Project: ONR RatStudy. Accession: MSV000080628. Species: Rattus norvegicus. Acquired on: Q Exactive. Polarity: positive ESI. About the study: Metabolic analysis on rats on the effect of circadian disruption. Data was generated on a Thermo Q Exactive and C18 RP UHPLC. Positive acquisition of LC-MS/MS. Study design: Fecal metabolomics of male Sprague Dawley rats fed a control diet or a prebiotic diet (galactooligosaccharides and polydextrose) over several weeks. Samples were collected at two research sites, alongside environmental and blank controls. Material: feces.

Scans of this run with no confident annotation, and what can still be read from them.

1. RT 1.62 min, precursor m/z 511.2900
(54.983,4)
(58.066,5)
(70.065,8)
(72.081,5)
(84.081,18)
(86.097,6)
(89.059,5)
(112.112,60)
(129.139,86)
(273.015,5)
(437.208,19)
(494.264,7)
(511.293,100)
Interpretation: Tentative composition C28H39N4O5+. This ion alone may not settle the call.

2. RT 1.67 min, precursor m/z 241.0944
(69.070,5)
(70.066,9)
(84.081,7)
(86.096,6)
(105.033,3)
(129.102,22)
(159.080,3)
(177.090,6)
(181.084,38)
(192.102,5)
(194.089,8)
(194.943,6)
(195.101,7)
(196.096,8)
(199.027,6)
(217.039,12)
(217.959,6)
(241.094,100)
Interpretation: Tentative composition C12H14N2NaO2+. This ion alone may not settle the call.

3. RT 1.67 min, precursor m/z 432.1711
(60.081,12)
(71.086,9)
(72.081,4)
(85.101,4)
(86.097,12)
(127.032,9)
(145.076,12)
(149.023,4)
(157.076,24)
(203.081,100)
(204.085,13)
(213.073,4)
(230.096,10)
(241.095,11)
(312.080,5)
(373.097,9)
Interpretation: Tentative formulas, best first: C20H26N5O4S+ (score 0.08, explains 100%). Small ions: 157.076 C10H9N2+, 86.097 C5H12N+, 60.081 C3H10N+.

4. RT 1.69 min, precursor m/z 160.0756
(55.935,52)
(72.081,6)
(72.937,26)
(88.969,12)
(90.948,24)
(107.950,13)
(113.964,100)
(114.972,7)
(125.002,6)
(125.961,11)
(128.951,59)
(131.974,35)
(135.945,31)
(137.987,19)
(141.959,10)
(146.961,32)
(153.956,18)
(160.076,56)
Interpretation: Tentative composition C10H10NO+. Some main peaks are unassigned, so the spectrum may be mixed.

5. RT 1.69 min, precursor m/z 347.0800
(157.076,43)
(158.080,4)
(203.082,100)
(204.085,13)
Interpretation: Tentative formulas, best first: C15H15N4O4S+ (score 0.37, explains 96%). Small ions: 157.076 C10H9N2+.

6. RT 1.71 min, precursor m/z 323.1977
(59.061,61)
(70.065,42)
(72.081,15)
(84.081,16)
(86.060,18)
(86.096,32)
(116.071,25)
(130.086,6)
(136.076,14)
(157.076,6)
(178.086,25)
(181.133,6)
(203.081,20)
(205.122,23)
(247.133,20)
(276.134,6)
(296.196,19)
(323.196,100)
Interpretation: Tentative composition C17H27N2O4+.

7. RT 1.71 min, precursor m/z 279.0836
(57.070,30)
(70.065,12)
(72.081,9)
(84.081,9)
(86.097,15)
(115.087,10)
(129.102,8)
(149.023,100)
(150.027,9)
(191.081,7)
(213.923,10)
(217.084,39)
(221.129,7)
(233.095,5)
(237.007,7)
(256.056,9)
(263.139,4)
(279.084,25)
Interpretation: Tentative formulas, best first: C10H19N2O3S2+ (score 0.11, explains 68%). Small ions: 86.097 C5H12N+, 70.065 C4H8N+, 57.070 C4H9+. Commonly read as 86.097 (leucine or isoleucine immonium), though other structures fit.

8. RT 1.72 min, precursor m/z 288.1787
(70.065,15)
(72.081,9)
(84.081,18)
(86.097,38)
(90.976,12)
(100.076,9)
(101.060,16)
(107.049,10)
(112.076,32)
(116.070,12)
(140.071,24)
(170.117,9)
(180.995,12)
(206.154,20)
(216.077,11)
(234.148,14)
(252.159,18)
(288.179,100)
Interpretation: C14H26NO5+; most likely C14H25NO5 as [M+H]+. No structure assigned. A better scan would help confirm this.

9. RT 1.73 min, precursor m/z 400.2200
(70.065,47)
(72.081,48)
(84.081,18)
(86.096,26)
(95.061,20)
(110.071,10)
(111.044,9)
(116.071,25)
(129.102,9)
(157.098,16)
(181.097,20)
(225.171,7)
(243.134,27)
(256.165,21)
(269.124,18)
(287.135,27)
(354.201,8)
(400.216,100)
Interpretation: Small ions: 86.096 C5H12N+, 72.081 C4H10N+, 70.065 C4H8N+. Commonly read as 86.096 (leucine or isoleucine immonium), 70.065 (proline immonium), though other structures fit.

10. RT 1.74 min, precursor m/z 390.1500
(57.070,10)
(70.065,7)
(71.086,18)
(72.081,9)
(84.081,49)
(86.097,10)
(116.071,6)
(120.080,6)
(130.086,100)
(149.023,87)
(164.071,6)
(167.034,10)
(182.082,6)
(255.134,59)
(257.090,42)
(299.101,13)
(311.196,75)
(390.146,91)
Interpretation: Small ions: 86.097 C5H12N+, 84.081 C5H10N+, 71.086 C5H11+. Commonly read as 84.081 (lysine or pipecolate immonium), though other structures fit.

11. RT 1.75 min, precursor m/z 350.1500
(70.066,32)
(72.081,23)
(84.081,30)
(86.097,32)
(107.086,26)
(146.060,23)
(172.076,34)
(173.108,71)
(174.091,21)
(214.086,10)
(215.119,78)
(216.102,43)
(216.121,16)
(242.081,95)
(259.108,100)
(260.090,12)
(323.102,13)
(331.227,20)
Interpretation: Tentative formulas, best first: C20H20N3O3+ (score 0.61, explains 86%). Top candidate: [M+H]+ of C20H19N3O3. Small ions: 86.097 C5H12N+, 84.081 C5H10N+, 70.066 C4H8N+. Commonly read as 86.097 (leucine or isoleucine immonium), 84.081 (lysine or pipecolate immonium), 70.066 (proline immonium), though other structures fit.

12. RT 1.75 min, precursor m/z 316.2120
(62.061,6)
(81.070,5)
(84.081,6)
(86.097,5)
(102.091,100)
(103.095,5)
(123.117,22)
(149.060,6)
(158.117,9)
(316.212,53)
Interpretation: C16H30NO5+; most likely C16H29NO5 as [M+H]+. No structure assigned. Likely class: Fatty Acyls.
Chance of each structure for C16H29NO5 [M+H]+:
  COC(=O)CCC(=O)OCCN1C(C)(C)CC(O)CC1(C)C (0.11)
  CC1(C)CC(OC(=O)CCCC(=O)O)CC(C)(C)N1CCO (in silico) (0.03)
  COC(=O)CCC(=O)OC1CC(C)(C)N(CCO)C(C)(C)C1 (in silico) (0.03)
  other (0.83)

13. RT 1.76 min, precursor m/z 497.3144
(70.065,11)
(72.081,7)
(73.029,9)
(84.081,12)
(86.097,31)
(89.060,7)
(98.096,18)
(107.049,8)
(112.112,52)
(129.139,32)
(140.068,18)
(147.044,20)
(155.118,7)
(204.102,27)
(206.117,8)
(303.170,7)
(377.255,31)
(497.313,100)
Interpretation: C28H41N4O4+; most likely C28H40N4O4 as [M+H]+. No structure assigned.
Chance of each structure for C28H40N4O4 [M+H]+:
  O=C1CC(c2ccc(O)cc2)NCCCNCCCCN(C(=O)CCc2ccc(O)cc2)CCCN1 (in silico) (0.20)
  other (0.80)

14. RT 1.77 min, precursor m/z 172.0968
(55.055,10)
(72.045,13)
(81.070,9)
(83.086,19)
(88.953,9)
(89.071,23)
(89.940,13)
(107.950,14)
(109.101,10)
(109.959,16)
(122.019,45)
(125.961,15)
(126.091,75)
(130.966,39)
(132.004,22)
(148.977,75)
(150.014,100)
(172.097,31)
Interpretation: Tentative composition C8H14NO3+. Some main peaks are unassigned, so the spectrum may be mixed.

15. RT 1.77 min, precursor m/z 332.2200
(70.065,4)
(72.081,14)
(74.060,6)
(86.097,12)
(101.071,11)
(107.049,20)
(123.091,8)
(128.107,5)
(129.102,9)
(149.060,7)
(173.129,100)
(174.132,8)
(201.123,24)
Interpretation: C15H30N3O5+; most likely C15H29N3O5 as [M+H]+. No structure assigned.
Chance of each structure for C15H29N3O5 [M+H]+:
  Thr-Val-Leu, CC(C)CC(NC(=O)C(NC(=O)C(N)C(C)O)C(C)C)C(=O)O (0.20)
  Thr-Val-Ile, CCC(C)C(NC(=O)C(NC(=O)C(N)C(C)O)C(C)C)C(=O)O (0.14)
  other (0.66)

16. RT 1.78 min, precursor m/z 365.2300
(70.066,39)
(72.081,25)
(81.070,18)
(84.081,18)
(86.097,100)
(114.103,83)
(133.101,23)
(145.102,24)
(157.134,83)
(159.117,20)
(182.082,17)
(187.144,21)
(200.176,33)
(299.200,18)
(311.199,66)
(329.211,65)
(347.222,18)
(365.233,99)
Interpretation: Precursor loses 2 H2O to 329.211, 3 H2O to 311.199. Small ions: 86.097 C5H12N+, 72.081 C4H10N+, 70.066 C4H8N+. Commonly read as 86.097 (leucine or isoleucine immonium), 70.066 (proline immonium), though other structures fit.

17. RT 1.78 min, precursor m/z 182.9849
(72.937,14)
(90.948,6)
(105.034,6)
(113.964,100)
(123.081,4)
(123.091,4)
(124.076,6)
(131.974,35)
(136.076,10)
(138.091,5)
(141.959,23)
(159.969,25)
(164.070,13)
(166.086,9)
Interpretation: Likely inorganic or metal-containing ion.

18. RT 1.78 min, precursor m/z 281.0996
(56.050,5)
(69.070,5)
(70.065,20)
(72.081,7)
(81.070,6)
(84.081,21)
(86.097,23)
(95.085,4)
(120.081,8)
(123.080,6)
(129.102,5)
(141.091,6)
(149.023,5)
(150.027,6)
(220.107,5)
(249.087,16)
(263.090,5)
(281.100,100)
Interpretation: Precursor loses H2O to 263.090. Small ions: 86.097 C5H12N+, 84.081 C5H10N+, 70.065 C4H8N+. Commonly read as 86.097 (leucine or isoleucine immonium), 84.081 (lysine or pipecolate immonium), 70.065 (proline immonium), though other structures fit.

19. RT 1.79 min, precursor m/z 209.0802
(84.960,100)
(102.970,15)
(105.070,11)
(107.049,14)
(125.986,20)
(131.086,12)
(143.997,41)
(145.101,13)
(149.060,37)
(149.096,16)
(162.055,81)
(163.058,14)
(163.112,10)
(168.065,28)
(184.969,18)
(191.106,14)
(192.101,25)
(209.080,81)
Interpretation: Tentative composition C11H13O4+. Some main peaks are unassigned, so the spectrum may be mixed.

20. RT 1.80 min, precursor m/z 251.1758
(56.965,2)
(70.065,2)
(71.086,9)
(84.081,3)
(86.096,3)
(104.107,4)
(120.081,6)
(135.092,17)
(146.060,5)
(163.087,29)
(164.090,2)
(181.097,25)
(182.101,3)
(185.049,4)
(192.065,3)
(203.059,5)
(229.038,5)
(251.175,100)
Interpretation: C14H23N2O2+; most likely C14H22N2O2 as [M+H]+. No structure assigned.

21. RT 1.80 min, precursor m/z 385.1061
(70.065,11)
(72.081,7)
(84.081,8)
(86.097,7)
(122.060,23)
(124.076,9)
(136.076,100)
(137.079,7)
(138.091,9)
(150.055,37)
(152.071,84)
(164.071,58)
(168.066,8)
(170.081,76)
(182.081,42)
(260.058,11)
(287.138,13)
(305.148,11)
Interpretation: Tentative formulas, best first: C16H21N2O7S+ (score 0.32, explains 97%). Precursor loses SO3 to 305.148. Small ions: 86.097 C5H12N+, 84.081 C5H10N+, 70.065 C4H8N+.

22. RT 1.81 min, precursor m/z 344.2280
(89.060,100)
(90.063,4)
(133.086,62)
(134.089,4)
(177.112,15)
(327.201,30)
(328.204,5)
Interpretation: Tentatively heptaethylene glycol, OCCOCCOCCOCCOCCOCCOCCO (C14H30O8, [M+NH4]+). Likely class: Organooxygen compounds.
Chance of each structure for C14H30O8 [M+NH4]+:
  heptaethylene glycol, OCCOCCOCCOCCOCCOCCOCCO (0.70)
  other (0.30)

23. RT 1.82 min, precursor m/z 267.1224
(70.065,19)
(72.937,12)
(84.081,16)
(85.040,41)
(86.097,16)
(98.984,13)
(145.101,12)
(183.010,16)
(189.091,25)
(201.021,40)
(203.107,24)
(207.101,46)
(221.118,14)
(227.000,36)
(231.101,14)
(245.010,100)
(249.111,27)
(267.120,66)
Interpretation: Precursor loses H2O to 249.111, CH2O2 to 221.118, C2H4O2 to 207.101, CH2O2 + H2O to 203.107. Small ions: 86.097 C5H12N+, 85.040 C3H5N2O+, 70.065 C4H8N+. Commonly read as 86.097 (leucine or isoleucine immonium), 70.065 (proline immonium), though other structures fit.

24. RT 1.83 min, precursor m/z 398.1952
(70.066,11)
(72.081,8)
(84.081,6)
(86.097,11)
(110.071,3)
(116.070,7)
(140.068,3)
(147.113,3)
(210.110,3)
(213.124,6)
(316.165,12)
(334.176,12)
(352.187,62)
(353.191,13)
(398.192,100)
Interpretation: Small ions: 86.097 C5H12N+, 72.081 C4H10N+, 70.066 C4H8N+. Commonly read as 86.097 (leucine or isoleucine immonium), 70.066 (proline immonium), though other structures fit.

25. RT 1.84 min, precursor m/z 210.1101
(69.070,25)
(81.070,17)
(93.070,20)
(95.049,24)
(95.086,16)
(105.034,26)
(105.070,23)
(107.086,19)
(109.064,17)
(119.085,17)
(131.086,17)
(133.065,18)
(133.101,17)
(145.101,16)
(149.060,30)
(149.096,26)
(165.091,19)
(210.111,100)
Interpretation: Tentative composition C9H17NNaO3+. This ion alone may not settle the call.
